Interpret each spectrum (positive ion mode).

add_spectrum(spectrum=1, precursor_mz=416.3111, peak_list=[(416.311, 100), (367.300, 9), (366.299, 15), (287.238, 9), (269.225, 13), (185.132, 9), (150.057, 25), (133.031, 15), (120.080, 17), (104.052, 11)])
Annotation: By mass alone: 120.080 C8H10N+. Often a marker: 120.080 (phenylalanine immonium); isomers are possible. Eluted at 480 s.

add_spectrum(spectrum=2, precursor_mz=637.3015, peak_list=[(637.300, 24, "C33H51O8P2+ (precursor)"), (582.242, 35), (581.239, 100, "C29H43O8P2+ loss of C4H8"), (526.181, 14), (525.176, 43, "C25H35O8P2+"), (469.115, 10, "C21H27O8P2+"), (394.088, 8), (393.083, 47, "C15H23O8P2+"), (337.021, 40), (147.116, 7, "C11H15+")])
Annotation: Tentative composition C33H51O8P2+. (p = 0.58). Eluted at 487 s.
Possible structures for C33H50O8P2 [M+H]+ (probability): CC(C)(C)c1ccc(OP2(=O)OCC3(CO2)COP(=O)(Oc2ccc(C(C)(C)C)cc2C(C)(C)C)OC3)c(C(C)(C)C)c1, p=47%; none of these, p=53%

add_spectrum(spectrum=3, precursor_mz=382.3287, peak_list=[(265.247, 9), (149.131, 9, "C11H17+"), (135.116, 29, "C10H15+"), (121.099, 32), (118.085, 100, "C5H12NO2+"), (109.099, 8), (107.084, 12, "C8H11+"), (95.084, 9, "C7H11+"), (93.069, 11, "C7H9+"), (81.071, 8, "C6H9+")])
Annotation: Tentatively the lipid FA 18:1 amide of norvaline (C23H43NO3, [M+H]+). (p = 0.56). Eluted at 488 s.

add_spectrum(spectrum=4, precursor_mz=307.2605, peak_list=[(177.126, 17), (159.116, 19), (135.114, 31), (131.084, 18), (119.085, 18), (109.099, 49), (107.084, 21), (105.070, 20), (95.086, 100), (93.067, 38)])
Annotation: Ion formula C20H35O2+; adduct and structure open. Eluted at 488 s.

add_spectrum(spectrum=5, precursor_mz=404.3122, peak_list=[(166.086, 22, "C9H12NO2+"), (121.083, 13), (120.080, 100, "C8H10N+"), (103.055, 4)])
Annotation: [M+H]+ of C25H41NO3; probably Phe-C16:0, CCCCCCCCCCCCCCCC(=O)NC(Cc1ccccc1)C(=O)O or a near isomer. A better scan would help confirm this. (p = 0.71). Eluted at 491 s.
Possible structures for C25H41NO3 [M+H]+ (probability): Phe-C16:0, CCCCCCCCCCCCCCCC(=O)NC(Cc1ccccc1)C(=O)O, p=42%; none of these, p=58%

add_spectrum(spectrum=6, precursor_mz=396.3437, peak_list=[(265.251, 6, "C18H33O+"), (149.132, 5, "C11H17+"), (135.115, 14, "C10H15+"), (132.101, 100, "C6H14NO2+"), (121.101, 15, "C9H13+"), (109.100, 7, "C8H13+"), (107.083, 4), (95.084, 12, "C7H11+"), (87.099, 6), (86.096, 66, "C5H12N+")])
Annotation: Tentatively the lipid FA 18:1 amide of leucine (C24H45NO3, [M+H]+). (p = 0.65). Eluted at 499 s.

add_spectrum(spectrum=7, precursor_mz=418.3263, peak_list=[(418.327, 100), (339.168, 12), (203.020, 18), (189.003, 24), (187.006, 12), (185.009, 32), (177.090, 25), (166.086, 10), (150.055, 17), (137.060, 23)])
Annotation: Ion formula C24H45NNaO3+; adduct and structure open. This ion alone may not settle the call. Eluted at 501 s.

add_spectrum(spectrum=8, precursor_mz=283.2610, peak_list=[(149.132, 40, "C11H17+"), (139.110, 37, "C9H15O+"), (135.114, 81), (121.101, 57, "C9H13+"), (109.101, 54, "C8H13+"), (107.086, 100, "C8H11+"), (97.063, 48), (95.085, 80, "C7H11+"), (93.069, 97, "C7H9+"), (83.084, 38, "C6H11+")])
Annotation: Ion C18H35O2+, likely [M+H]+ of C18H34O2; structure open. Class: Fatty Acyls. (p = 0.86). Eluted at 502 s.

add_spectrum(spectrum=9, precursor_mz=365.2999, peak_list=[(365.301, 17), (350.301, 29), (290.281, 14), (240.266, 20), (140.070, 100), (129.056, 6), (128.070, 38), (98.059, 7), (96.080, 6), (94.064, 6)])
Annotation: By mass alone: 96.080 C6H10N+. Candidate ion formulas, none certain: C18H41N2O5+ (score 0.13, explains 68%). Eluted at 503 s.

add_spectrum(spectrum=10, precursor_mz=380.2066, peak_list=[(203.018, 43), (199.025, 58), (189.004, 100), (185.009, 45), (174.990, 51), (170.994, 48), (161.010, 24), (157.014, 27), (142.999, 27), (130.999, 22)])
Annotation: Likely metal adduct ion. (p = 0.60). Eluted at 503 s.

add_spectrum(spectrum=11, precursor_mz=456.3431, peak_list=[(321.202, 7), (189.086, 8), (185.006, 8), (166.084, 52, "C9H12NO2+"), (163.107, 6), (149.094, 11), (133.101, 9, "C10H13+"), (131.046, 8), (120.079, 100, "C8H10N+"), (109.098, 7)])
Annotation: Tentative composition C29H46NO3+. (p = 0.64). Eluted at 511 s.

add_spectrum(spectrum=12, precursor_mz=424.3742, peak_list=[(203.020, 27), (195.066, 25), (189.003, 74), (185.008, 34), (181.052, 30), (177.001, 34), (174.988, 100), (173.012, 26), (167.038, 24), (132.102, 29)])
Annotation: By mass alone: 132.102 C6H14NO2+. Eluted at 529 s.

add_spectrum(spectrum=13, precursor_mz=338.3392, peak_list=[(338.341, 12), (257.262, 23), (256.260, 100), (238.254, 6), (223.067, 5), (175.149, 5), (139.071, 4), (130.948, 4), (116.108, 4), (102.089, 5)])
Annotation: Ion formula C22H44NO+; adduct and structure open. A better scan would help confirm this. Some main peaks are unassigned, so the spectrum may be mixed. Eluted at 536 s.

add_spectrum(spectrum=14, precursor_mz=396.3434, peak_list=[(396.342, 100, "C24H46NO3+ (precursor)"), (379.332, 12), (378.330, 23), (318.314, 13, "C22H40N+ loss of C2H6O3"), (268.299, 13, "C18H38N+"), (140.069, 76, "C7H10NO2+"), (128.069, 33, "C6H10NO2+"), (122.056, 9), (115.962, 10), (112.074, 11)])
Annotation: Ion formula C24H46NO3+; adduct and structure open. A better scan would help confirm this. (p = 0.90). Eluted at 539 s.
Possible structures (probability): 1-(2-hydroxyethyl)-3-octadecylpyrrole-2,5-diol, CCCCCCCCCCCCCCCCCCc1cc(O)n(CCO)c1O as [M+H]+, p=13%; 5beta-Cholane-3alpha,7alpha,12alpha-triol, CCCC(C)C1CCC2C3C(O)CC4CC(O)CCC4(C)C3CC(O)C12C as [M+NH4]+, p=3%; none of these, p=84%

add_spectrum(spectrum=15, precursor_mz=638.3320, peak_list=[(621.306, 27, "C33H51O7P2+ loss of NH3"), (565.249, 28, "C29H43O7P2+ loss of C4H11N"), (510.188, 17), (509.180, 100, "C25H35O7P2+"), (454.122, 10), (453.116, 21), (335.172, 11, "C12H33O6P2+"), (279.111, 44), (223.051, 42, "C11H12O3P+"), (215.141, 13, "C15H19O+")])
Annotation: Tentatively CC(C)(C)c1ccc(OP2OCC3(CO2)COP(=O)(Oc2ccc(C(C)(C)C)cc2C(C)(C)C)OC3)c(C(C)(C)C)c1 (C33H50O7P2, [M+NH4]+). (p = 0.52). Eluted at 545 s.
Possible structures for C33H50O7P2 [M+NH4]+ (probability): CC(C)(C)c1ccc(OP2OCC3(CO2)COP(=O)(Oc2ccc(C(C)(C)C)cc2C(C)(C)C)OC3)c(C(C)(C)C)c1, p=52%; none of these, p=48%

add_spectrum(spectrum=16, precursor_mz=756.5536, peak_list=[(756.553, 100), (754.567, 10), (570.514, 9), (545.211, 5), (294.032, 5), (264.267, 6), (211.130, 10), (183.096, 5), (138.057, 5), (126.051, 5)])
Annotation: Tentative composition C42H79NO8P+. A better scan would help confirm this. Eluted at 552 s.

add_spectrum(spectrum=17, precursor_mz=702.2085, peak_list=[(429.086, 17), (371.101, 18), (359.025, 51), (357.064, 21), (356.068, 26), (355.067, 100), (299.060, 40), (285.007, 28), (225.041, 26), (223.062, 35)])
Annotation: Likely siloxane background ion. (p = 0.95). Eluted at 557 s.

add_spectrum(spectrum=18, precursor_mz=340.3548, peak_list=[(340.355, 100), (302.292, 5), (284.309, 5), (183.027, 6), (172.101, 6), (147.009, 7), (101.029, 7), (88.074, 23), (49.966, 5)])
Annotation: Tentative composition C22H46NO+. A better scan would help confirm this. Eluted at 560 s.

add_spectrum(spectrum=19, precursor_mz=716.5634, peak_list=[(537.499, 6, "C38H65O+"), (536.499, 7, "C34H66NO3+"), (520.502, 7), (519.487, 6, "C38H63+"), (518.489, 21, "C34H64NO2+"), (506.488, 6, "C33H64NO2+"), (282.276, 9, "C18H36NO+"), (265.269, 18), (264.266, 100, "C18H34N+"), (252.266, 18, "C17H34N+")])
Annotation: Probably HexCer 34:1;O3, C40H77NO9, as [M+H]+. (p = 0.71). Eluted at 570 s.

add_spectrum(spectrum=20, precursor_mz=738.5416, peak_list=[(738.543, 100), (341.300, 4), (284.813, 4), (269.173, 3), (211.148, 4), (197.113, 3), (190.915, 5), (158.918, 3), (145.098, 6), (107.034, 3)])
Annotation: Tentative composition C42H77NO7P+. A better scan would help confirm this. Eluted at 571 s.

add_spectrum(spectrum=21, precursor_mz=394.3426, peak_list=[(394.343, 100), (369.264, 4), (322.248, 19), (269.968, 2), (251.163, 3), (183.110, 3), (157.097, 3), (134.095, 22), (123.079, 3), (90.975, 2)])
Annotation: Ion formula C28H44N+; adduct and structure open. A better scan would help confirm this. Eluted at 582 s.

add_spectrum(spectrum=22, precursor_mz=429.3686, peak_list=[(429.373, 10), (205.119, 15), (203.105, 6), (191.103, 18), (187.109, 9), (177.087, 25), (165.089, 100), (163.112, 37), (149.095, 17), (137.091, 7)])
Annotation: Tentative composition C29H49O2+. Some main peaks are unassigned, so the spectrum may be mixed. Eluted at 585 s.

add_spectrum(spectrum=23, precursor_mz=663.4861, peak_list=[(663.487, 100, "C36H68N2NaO7+ (precursor)"), (645.473, 6), (578.465, 2), (577.455, 5), (576.456, 14), (558.442, 2, "C33H61NNaO4+"), (422.260, 3), (421.264, 15, "C21H38N2NaO5+"), (334.236, 2), (128.029, 2)])
Annotation: Tentatively Topostin D (D640), CCCCCCCCCCCCCC(CC(=O)NCC(=O)NC(CO)C(=O)O)OC(=O)CCCCCCCCCCCC(C)C or a related isomer (C36H68N2O7, [M+Na]+). Class: Carboxylic acids and derivatives. (p = 0.52). Eluted at 588 s.
Possible structures for C36H68N2O7 [M+Na]+ (probability): CC(C)CCCCCCCCCCCC(=O)OC(CCCCCCCCCCC(C)C)CC(=O)NCC(=O)NC(CO)C(=O)O, p=30%; Topostin D (D640), CCCCCCCCCCCCCC(CC(=O)NCC(=O)NC(CO)C(=O)O)OC(=O)CCCCCCCCCCCC(C)C, p=11%; NAGlySer 15:0/16:0, CCCCCCCCCCCCCCC(=O)OC(CCCCCCCC)CCCCCCC(=O)NCC(=O)NC(CO)C(=O)O, p=4%; CC(C)CCCCCCCCCCCC(CC(=O)NCC(=O)NC(CO)C(=O)O)OC(=O)CCCCCCCCCCC(C)C (in silico), p=3%; none of these, p=52%

add_spectrum(spectrum=24, precursor_mz=641.5052, peak_list=[(399.284, 19, "C21H39N2O5+"), (381.273, 29, "C21H37N2O4+"), (312.252, 18, "C18H34NO3+"), (294.239, 44), (267.250, 12), (266.246, 52, "C17H32NO+"), (238.219, 24), (237.218, 100, "C16H29O+"), (145.060, 65, "C5H9N2O3+"), (106.047, 13)])
Annotation: Ion C36H69N2O7+, likely [M+H]+ of C36H68N2O7; structure open. Class: Carboxylic acids and derivatives. (p = 0.97). Eluted at 588 s.
Possible structures for C36H68N2O7 [M+H]+ (probability): CC(C)CCCCCCCCCCCC(=O)OC(CCCCCCCCCCC(C)C)CC(=O)NCC(=O)NC(CO)C(=O)O, p=9%; Topostin D (D640), CCCCCCCCCCCCCC(CC(=O)NCC(=O)NC(CO)C(=O)O)OC(=O)CCCCCCCCCCCC(C)C, p=9%; NAGlySer 15:0/16:0, CCCCCCCCCCCCCCC(=O)OC(CCCCCCCC)CCCCCCC(=O)NCC(=O)NC(CO)C(=O)O, p=5%; none of these, p=77%

add_spectrum(spectrum=25, precursor_mz=677.5029, peak_list=[(677.501, 100, "C37H70N2NaO7+ (precursor)"), (659.493, 5, "C37H68N2NaO6+ loss of H2O"), (591.475, 6, "C35H63N2O5+ loss of C2H7NaO2"), (590.467, 14), (572.465, 3), (436.281, 6), (435.277, 16), (417.269, 2, "C22H38N2NaO4+"), (348.246, 2), (128.030, 2)])
Annotation: Ion C37H70N2NaO7+, likely [M+Na]+ of C37H70N2O7; structure open. (p = 0.98). Eluted at 598 s.
Possible structures for C37H70N2O7 [M+Na]+ (probability): CC(C)CCCCCCCCCCCC(=O)OC(CCCCCCCCCCCC(C)C)CC(=O)NCC(=O)NC(CO)C(=O)O, p=48%; NAGlySer 15:0/17:0, CCCCCCCCCCCCCCC(=O)OC(CCCCCCCC)CCCCCCCC(=O)NCC(=O)NC(CO)C(=O)O, p=7%; CCCC(C)CCCCCCCCCC(CC(=O)NCC(=O)NC(CO)C(=O)O)OC(=O)CCCCCCCCCCCC(C)C, p=5%; none of these, p=40%

add_spectrum(spectrum=26, precursor_mz=562.5138, peak_list=[(282.276, 20, "C18H36NO+"), (265.271, 13), (264.266, 100, "C18H34N+"), (262.248, 13), (252.269, 14, "C17H34N+")])
Annotation: Tentatively the lipid Cer 36:3;O2 (C36H67NO3, [M+H]+). (p = 0.55). Eluted at 607 s.

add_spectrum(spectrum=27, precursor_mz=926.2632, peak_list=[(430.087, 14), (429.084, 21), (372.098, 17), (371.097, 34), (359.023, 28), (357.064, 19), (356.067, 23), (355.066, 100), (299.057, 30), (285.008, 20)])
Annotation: Likely siloxane background ion. (p = 0.95). Eluted at 627 s.

add_spectrum(spectrum=28, precursor_mz=520.5031, peak_list=[(283.283, 7), (282.274, 11), (266.270, 5), (265.271, 13), (264.266, 100, "C18H34N+"), (252.266, 9, "C17H34N+"), (190.901, 4), (93.065, 4), (83.084, 5, "C6H11+")])
Annotation: Tentative composition C34H66NO2+. This ion alone may not settle the call. (p = 0.63). Eluted at 629 s.

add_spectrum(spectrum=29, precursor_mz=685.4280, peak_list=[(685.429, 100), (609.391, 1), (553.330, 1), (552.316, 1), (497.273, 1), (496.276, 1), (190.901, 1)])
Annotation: Tentative composition C42H63NaO4P+. This ion alone may not settle the call. Eluted at 645 s.

add_spectrum(spectrum=30, precursor_mz=680.4734, peak_list=[(664.452, 20), (663.445, 50), (608.387, 38, "C37H55NO4P+ loss of C5H12"), (607.383, 68), (552.326, 38), (551.324, 100, "C34H48O4P+"), (496.266, 41), (495.262, 94, "C30H40O4P+"), (440.197, 8), (439.196, 26)])
Annotation: Tentative composition C42H67NO4P+. Class: Organic phosphoric acids and derivatives. (p = 0.86). Eluted at 645 s.

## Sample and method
Species: Mus musculus
MS platform: impact
Run details: health: healthy; material: caecum tissue; extract: methanol-water (1:1); method: C18 RP-UHPLC, Bruker Maxis Impact, positive ESI
Data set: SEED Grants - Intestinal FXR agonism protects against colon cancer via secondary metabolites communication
Keywords: SEED Grants, Mouse, GNPS, Metabolomics
Accession: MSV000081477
